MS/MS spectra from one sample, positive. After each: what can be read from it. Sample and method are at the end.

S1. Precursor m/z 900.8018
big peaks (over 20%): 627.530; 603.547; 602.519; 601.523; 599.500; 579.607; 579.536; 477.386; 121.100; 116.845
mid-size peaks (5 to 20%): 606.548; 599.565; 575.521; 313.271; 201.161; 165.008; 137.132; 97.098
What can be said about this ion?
Ion formula probably C57H106NO6+. Observed at 10.9 min.

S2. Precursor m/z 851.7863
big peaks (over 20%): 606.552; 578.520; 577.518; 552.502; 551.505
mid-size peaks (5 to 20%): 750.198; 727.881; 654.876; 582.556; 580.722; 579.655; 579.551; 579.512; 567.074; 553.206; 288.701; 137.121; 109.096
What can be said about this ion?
Ion formula probably C57H103O4+. Observed at 11.1 min.

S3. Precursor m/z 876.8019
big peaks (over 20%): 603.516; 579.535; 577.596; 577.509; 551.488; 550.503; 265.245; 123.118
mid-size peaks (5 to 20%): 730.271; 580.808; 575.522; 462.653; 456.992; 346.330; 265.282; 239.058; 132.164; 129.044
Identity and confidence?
Ion formula probably C55H106NO6+. Observed at 11.3 min.

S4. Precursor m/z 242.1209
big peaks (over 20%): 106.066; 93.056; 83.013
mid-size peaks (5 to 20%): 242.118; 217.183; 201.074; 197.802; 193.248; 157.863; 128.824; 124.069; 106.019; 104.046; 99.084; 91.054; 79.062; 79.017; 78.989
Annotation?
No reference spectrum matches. No confident formula. Observed at 11.4 min.

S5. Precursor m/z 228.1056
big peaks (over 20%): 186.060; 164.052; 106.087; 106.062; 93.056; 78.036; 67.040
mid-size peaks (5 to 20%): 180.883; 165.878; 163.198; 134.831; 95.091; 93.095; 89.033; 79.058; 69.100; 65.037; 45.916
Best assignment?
Ion formula probably C11H18NO2S+. This spectrum alone may not be enough to confirm it. Much of the strong signal is not assigned to this ion. Observed at 11.7 min.

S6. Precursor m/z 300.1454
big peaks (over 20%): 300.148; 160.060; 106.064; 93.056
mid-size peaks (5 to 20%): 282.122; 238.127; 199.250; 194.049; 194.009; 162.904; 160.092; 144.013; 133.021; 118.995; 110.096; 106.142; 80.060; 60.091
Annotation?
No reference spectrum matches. No confident formula. Observed at 11.7 min.

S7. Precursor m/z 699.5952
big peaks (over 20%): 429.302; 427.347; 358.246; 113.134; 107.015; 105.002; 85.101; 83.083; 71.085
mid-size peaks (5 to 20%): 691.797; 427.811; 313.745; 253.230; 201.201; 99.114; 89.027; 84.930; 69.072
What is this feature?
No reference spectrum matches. No confident formula. Observed at 11.8 min.

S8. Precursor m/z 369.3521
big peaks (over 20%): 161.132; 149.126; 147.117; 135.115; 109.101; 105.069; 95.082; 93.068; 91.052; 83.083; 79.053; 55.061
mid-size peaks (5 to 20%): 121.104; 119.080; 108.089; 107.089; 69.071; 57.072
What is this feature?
Ion formula probably C27H45+. Much of the strong signal is not assigned to this ion. Observed at 11.9 min.

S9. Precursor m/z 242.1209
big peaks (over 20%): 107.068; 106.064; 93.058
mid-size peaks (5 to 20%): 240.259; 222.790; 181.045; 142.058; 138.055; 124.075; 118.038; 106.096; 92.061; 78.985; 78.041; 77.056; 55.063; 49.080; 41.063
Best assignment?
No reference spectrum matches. No confident formula. Observed at 11.9 min.

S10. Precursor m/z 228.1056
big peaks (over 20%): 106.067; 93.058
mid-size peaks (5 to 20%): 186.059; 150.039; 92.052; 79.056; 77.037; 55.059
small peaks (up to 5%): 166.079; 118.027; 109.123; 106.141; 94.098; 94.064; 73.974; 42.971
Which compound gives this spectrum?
Ion formula probably C11H18NO2S+. This spectrum alone may not be enough to confirm it. Observed at 12.0 min.

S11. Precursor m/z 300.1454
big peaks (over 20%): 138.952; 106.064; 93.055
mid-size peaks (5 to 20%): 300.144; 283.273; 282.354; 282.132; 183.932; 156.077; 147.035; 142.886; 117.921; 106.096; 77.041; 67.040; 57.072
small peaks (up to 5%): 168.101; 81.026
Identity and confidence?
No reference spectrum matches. No confident formula. Observed at 12.0 min.

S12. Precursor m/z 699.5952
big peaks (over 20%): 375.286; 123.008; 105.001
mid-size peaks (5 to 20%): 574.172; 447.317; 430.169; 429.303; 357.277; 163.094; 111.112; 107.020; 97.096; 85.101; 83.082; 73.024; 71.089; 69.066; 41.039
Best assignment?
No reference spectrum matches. No confident formula. Observed at 12.1 min.

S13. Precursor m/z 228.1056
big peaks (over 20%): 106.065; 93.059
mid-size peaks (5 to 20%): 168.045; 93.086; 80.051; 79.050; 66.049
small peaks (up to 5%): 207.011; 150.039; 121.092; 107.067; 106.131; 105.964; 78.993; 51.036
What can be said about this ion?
Ion formula probably C11H18NO2S+. This spectrum alone may not be enough to confirm it. Observed at 12.1 min.
Peak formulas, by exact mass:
106.065: C7H8N+

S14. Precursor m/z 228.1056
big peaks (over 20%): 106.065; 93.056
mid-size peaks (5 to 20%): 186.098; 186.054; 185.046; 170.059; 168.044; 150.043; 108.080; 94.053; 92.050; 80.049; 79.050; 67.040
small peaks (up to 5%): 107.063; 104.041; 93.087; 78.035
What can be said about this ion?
Ion formula probably C11H18NO2S+. This spectrum alone may not be enough to confirm it. Observed at 12.2 min.
Peak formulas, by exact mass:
80.049: C5H6N+
92.050: C6H6N+
106.065: C7H8N+

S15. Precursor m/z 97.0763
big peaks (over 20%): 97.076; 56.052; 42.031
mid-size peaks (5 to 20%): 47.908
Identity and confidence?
Ion formula probably C5H9N2+. Much of the strong signal is not assigned to this ion. Observed at 12.3 min.

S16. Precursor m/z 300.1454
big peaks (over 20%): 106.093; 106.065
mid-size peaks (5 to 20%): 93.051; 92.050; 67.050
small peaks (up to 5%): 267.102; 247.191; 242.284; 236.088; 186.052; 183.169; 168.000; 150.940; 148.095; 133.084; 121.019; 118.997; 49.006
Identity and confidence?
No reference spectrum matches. Candidate ion formulas, none certain: C14H22NO6+ (score 0.20, explains 35%). Observed at 12.4 min.

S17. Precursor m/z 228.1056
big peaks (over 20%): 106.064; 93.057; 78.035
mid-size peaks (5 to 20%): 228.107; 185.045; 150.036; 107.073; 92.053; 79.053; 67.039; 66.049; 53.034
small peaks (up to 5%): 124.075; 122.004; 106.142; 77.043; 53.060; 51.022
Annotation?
Ion formula probably C11H18NO2S+. This spectrum alone may not be enough to confirm it. Observed at 12.5 min.
Peak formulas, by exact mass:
92.053: C3H10NS+
93.057: C6H7N+•
106.064: C7H8N+
107.073: C7H9N+•
228.107: C11H18NO2S+ (precursor)

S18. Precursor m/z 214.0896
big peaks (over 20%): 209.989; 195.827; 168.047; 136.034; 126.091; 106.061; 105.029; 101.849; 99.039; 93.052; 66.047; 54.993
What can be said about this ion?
Composition C10H16NO2S+; not identified further. A better scan would help confirm this. Much of the strong signal is not assigned to this ion. Observed at 12.5 min.

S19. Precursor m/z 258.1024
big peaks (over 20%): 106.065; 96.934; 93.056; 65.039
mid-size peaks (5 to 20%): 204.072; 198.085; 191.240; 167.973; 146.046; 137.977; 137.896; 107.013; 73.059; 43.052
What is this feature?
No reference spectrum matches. No confident formula. Observed at 12.6 min.

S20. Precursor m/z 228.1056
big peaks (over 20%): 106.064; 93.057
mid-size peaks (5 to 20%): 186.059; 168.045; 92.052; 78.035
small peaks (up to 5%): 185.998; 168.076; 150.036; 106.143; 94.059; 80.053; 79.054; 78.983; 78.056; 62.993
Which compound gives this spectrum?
Ion formula probably C11H18NO2S+. This spectrum alone may not be enough to confirm it. Observed at 12.6 min.
Peak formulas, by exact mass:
92.052: C3H10NS+
93.057: C6H7N+•
106.064: C7H8N+
186.059: C8H12NO2S+ (loss of C3H6)

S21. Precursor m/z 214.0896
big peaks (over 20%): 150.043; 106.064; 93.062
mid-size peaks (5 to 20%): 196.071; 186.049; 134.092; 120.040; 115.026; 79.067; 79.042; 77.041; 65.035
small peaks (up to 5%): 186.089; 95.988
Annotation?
Likely formula C10H15NO2S ([M+H]+, ion C10H16NO2S+). Observed at 12.6 min.
Peak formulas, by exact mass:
77.041: C3H9S+
79.042: C5H5N+•
106.064: C7H8N+

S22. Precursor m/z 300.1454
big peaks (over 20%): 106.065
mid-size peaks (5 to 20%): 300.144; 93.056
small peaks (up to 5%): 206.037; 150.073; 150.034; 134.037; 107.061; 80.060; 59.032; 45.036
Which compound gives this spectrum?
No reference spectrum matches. Candidate ion formulas, none certain: C14H22NO6+ (score 0.36, explains 40%). Observed at 12.7 min.

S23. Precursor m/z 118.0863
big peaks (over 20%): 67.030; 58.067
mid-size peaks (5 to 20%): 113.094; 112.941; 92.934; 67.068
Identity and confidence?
Composition C5H12NO2+; not identified further. A better scan would help confirm this. Much of the strong signal is not assigned to this ion. Observed at 12.7 min.

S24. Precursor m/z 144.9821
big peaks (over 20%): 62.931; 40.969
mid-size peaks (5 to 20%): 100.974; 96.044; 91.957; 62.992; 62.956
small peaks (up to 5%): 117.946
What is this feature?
Likely inorganic or metal-containing ion. Observed at 12.8 min.

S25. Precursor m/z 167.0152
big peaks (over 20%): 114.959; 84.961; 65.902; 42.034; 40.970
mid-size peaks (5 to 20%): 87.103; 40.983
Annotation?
Likely inorganic or metal-containing ion. Observed at 12.9 min.

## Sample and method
Preparation in this study: Lateral prostate snap-frozen, extracted with acetonitrile:isopropanol:water (3:3:2), dried, resuspended in 50% acetonitrile; Q-TOF LC-MS/MS positive mode.
Method: Q-TOF LC-MS/MS positive mode
Run type: pooled QC
Study: Metabolomics Workbench ST000331 - GNPS - Effects of Zinc on GI tract metabolites (Part 2: Prostate)
